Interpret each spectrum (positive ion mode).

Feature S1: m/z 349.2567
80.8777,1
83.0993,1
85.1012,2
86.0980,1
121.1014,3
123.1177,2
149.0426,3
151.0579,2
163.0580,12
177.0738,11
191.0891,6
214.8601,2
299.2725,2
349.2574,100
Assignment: Low-mass fragments fit 123.1177 C9H15+, 121.1014 C9H13+, 85.1012 C6H13+. RT = 11.5 min

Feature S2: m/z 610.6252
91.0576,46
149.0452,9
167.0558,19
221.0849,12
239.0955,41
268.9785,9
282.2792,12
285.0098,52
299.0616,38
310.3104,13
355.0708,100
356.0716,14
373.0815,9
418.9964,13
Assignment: Likely siloxane background ion. (p = 0.95). RT = 11.5 min

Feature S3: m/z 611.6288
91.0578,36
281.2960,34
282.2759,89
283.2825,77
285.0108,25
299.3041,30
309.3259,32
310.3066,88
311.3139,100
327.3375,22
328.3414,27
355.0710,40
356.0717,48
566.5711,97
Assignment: Losses from the precursor: C2H7N to 566.5711. RT = 11.6 min

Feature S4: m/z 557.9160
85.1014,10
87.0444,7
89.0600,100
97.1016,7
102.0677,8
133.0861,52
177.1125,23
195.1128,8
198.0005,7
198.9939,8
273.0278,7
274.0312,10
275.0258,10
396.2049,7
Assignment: Low-mass fragments fit 133.0861 C6H13O3+, 97.1016 C7H13+, 89.0600 C4H9O2+, 87.0444 C4H7O2+, 85.1014 C6H13+. RT = 11.7 min

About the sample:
Source given for the study: environmental samples
Instrument: Q-Exactive
Preparation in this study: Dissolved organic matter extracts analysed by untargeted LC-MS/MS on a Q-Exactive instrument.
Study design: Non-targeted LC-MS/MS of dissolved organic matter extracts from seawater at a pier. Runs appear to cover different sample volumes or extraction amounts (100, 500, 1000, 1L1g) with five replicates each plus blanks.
Method: Q-Exactive LC-MS/MS
Material: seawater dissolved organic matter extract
Dataset: DOM Scripps Pier - 02162016
Accession: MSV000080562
